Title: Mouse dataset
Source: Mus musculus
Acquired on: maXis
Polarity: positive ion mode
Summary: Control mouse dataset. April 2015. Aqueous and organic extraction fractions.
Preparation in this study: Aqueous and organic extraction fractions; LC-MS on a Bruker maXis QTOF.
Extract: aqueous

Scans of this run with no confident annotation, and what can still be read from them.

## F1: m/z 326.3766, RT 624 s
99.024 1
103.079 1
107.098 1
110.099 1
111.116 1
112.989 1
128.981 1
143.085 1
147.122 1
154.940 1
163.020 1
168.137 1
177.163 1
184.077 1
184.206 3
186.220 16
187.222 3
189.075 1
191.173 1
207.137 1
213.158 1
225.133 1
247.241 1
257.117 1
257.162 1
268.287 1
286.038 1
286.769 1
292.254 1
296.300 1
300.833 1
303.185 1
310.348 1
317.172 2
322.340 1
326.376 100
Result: Tentative composition C22H48N+.

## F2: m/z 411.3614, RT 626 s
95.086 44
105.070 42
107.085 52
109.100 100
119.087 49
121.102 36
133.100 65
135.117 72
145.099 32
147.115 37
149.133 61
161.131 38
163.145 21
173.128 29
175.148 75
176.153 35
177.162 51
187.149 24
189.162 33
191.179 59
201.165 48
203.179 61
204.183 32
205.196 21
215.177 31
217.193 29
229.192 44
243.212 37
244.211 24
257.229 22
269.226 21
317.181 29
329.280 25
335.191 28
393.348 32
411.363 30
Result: Likely formula C29H46O ([M+H]+, ion C29H47O+).

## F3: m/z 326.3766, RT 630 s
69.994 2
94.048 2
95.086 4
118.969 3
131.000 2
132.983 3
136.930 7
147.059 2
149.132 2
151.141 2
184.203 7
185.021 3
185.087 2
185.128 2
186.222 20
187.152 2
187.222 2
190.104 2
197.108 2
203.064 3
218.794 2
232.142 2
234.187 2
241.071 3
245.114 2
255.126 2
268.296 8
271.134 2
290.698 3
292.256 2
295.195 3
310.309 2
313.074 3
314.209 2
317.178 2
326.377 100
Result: [M]+ of C22H48N; a weak lead is Didecyl-dimethylammonium, CCCCCCCCCC[N+](C)(C)CCCCCCCCCC or something close to it.

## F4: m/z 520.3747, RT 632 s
95.085 5 C7H11+
98.984 11 H4O4P+
104.110 5
125.000 6 C2H6O4P+
137.060 8
137.134 6
139.151 6
142.026 17 C2H9NO4P+
146.025 6
148.009 6
150.086 6
158.088 6
171.110 5
184.071 35
190.123 6 C12H16NO+
203.125 6
204.098 8
261.164 6 C20H21+
317.176 8
320.332 6 C22H42N+
348.362 100 C24H46N+
349.364 38
350.367 6
366.370 43 C24H48NO+
367.375 14
377.230 5
378.263 6
441.249 7
446.342 9
447.345 9
475.209 7
475.294 7
502.365 9 C27H53NO5P+ (H2O lost)
503.371 7
518.362 11
520.374 44 C27H55NO6P+ (precursor)
Result: Likely the lipid LPC O-19:2 (C27H54NO6P, [M+H]+).

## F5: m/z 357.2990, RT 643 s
93.071 9
95.086 15 C7H11+
97.062 13
105.073 7
107.086 21 C8H11+
109.100 39 C8H13+
111.114 9
121.101 21 C9H13+
123.116 12 C9H15+
125.098 15
129.053 6
135.116 60 C10H15+
136.122 9
137.132 8 C10H17+
147.115 13
149.130 20
150.138 11
159.120 7
163.146 17
165.163 9 C12H21+
173.086 7
177.163 10 C13H21+
181.158 10 C12H21O+
184.066 9
206.201 6
220.085 7
247.239 50
248.243 9
265.251 100 C18H33O+ (C3H8O3 lost)
266.254 23
275.216 7
339.220 11
339.286 35
340.295 8
341.298 9
355.275 10
Result: Composition C21H41O4+; not identified further.

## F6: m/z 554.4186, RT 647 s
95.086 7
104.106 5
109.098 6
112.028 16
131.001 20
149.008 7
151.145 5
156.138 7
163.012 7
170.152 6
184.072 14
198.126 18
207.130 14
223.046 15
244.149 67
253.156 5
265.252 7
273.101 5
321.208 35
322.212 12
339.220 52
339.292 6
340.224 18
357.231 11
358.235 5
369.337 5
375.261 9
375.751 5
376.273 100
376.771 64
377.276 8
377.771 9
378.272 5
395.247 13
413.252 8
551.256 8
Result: By mass alone: 156.138 C9H18NO+, 104.106 C5H14NO+, 95.086 C7H11+. No confident formula. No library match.

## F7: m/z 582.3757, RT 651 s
97.069 3
98.984 6 H4O4P+
104.110 4
106.048 4
113.133 3
123.116 4 C9H15+
125.001 7
151.102 3
155.011 24
166.058 3
168.005 2
173.022 13
184.072 70
185.074 5
260.052 3
279.109 3
305.108 3
305.327 4
322.162 2
323.332 9 C22H43O+
343.200 3
364.354 4
367.191 7
395.355 5
397.366 100 C25H49O3+
398.372 19
399.373 5
410.361 20 C25H48NO3+
411.359 6
427.363 3
439.933 3
467.803 3
477.331 5 C25H50O6P+
562.426 4
579.455 3
580.446 7
Result: Likely the lipid LPS 22:0 (C28H56NO9P, [M+H]+).

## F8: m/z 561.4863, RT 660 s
105.071 11
109.100 18 C8H13+
121.100 20 C9H13+
123.117 15 C9H15+
131.083 11
133.101 14 C10H13+
135.117 21 C10H15+
137.132 19 C10H17+
139.112 12 C9H15O+
147.116 12 C11H15+
149.132 13 C11H17+
179.142 19 C12H19O+
179.178 11 C13H23+
189.163 12 C14H21+
221.193 12
221.225 17 C16H29+
237.185 11 C15H25O2+
245.227 22 C18H29+
246.227 11
263.239 37
265.218 16
293.253 14
307.263 12 C20H35O2+
319.256 11
321.274 14
333.274 11
419.391 12
423.378 32
445.365 12 C29H49O3+
449.362 12 C28H49O4+
463.372 13
525.461 13
543.474 27 C36H63O3+ (H2O lost)
544.481 12 C36H64O3+•
559.407 16
561.485 100 C36H65O4+ (precursor)
Result: Composition C36H65O4+; not identified further.

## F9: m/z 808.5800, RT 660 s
95.088 8
146.982 97 C2H5NaO4P+
147.987 10
184.073 100
185.076 9
186.073 6 C6H13NNaO4+
204.090 6
207.993 6
339.292 8
341.324 6
349.212 6
379.271 9
465.248 6
467.254 5 C23H41NaO6P+
603.530 16
604.533 9
605.555 5
606.544 6
623.506 6 C41H67O4+
625.513 51
626.522 31
626.592 9
627.528 23
628.531 9
629.469 10
667.602 6
748.483 8
749.506 44 C41H75NaO8P+ (C3H9N lost)
750.509 28
750.564 12
751.432 6
751.521 30 C41H77NaO8P+ (C3H7N lost)
753.462 9
805.546 8
806.560 18
808.581 83 C44H84NNaO8P+ (precursor)
Result: Tentative composition C44H84NNaO8P+. Class: Glycerophospholipids. This scan alone may not settle the call.

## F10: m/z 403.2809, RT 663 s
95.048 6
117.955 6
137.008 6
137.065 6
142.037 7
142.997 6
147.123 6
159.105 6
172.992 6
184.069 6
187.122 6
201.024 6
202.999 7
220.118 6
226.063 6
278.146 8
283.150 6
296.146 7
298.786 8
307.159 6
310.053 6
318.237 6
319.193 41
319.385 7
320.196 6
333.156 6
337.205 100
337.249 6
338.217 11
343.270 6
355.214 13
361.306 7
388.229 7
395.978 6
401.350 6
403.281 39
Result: By mass alone: 147.123 C5H15N4O+, 142.997 C5H3O5+. No confident formula. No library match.

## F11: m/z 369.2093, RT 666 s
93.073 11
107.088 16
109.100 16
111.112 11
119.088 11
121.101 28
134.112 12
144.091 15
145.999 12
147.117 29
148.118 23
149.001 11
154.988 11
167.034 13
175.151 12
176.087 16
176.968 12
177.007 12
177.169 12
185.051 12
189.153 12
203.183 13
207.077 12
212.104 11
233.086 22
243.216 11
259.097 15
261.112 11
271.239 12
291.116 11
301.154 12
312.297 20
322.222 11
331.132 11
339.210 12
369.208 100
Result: Tentative composition C20H33O4S+.

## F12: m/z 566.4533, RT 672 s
104.106 100 C5H14NO+
105.113 7
124.998 8
133.095 6
145.063 7
147.118 11
166.060 10
170.151 15
184.073 87
185.076 11
190.120 8
202.085 8
224.119 7
239.102 7
262.245 7
294.230 7
301.192 7 C16H30O3P+
301.724 6
302.689 7
319.191 8
322.218 6
337.200 12
337.343 7
339.234 6
344.261 7
367.178 6
392.389 11
396.650 7
411.310 7
423.379 11 C27H51O3+
427.305 6
496.809 7
506.375 6
563.258 6
564.356 6
566.452 68 C30H65NO6P+ (precursor)
Result: A weak lead: LPC O-22:0, C30H64NO6P, [M+H]+.

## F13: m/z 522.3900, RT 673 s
98.985 9
104.109 11
125.002 15
135.119 8
137.057 8
142.026 9 C2H9NO4P+
163.140 8
184.072 65
191.096 9
196.100 8
221.232 9
295.196 15
319.189 8
333.214 8
334.247 8
341.299 12
348.369 10
350.377 100 C24H48N+
351.380 22
360.184 9
363.282 16
368.387 37 C24H50NO+
369.391 14
385.264 9
389.350 10
411.250 11
448.350 17
450.346 9
479.338 8
484.264 8
484.312 8
489.230 8
504.375 10
505.389 11
520.397 10
522.398 25
Result: A weak lead: LPE O-22:1, C27H56NO6P, [M+H]+.

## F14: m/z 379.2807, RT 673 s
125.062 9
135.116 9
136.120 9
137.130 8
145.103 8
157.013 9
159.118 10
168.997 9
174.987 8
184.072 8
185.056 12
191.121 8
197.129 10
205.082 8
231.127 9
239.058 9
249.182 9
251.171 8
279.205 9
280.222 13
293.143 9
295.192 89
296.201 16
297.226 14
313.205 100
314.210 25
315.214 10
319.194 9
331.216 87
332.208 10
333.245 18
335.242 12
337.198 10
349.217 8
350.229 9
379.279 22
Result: Composition C21H40NaO4+; not identified further. This ion alone may not settle the call. Some main peaks are unassigned, so the spectrum may be mixed.

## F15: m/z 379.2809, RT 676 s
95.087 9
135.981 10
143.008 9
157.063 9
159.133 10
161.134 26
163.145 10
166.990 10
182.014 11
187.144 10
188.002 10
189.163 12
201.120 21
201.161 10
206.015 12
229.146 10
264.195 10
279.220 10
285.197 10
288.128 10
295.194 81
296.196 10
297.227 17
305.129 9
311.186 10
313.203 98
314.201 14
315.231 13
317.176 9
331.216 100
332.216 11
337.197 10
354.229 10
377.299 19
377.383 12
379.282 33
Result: Composition C21H40NaO4+; not identified further. This ion alone may not settle the call. Some main peaks are unassigned, so the spectrum may be mixed.

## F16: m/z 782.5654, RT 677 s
95.085 4
98.982 3
133.102 3
146.980 47
184.073 100
185.075 5
375.218 3
441.241 3
575.505 8
576.502 4
577.513 11 C35H70NaO4+
578.520 5
597.483 16
598.478 5
598.550 8
599.424 3
599.498 18 C37H68NaO4+
600.497 11 C36H67NNaO4+
601.504 4
602.505 5
641.590 11
643.448 4
643.593 4
644.453 4
645.600 3
720.442 3
721.474 9
722.467 10
722.545 9 C40H78NNaO6P+ (C2H4O2 lost)
723.487 19
724.492 11
725.500 5
779.549 3
779.599 3
780.548 24
782.564 27 C42H82NNaO8P+ (precursor)
Result: Tentative composition C42H82NNaO8P+.
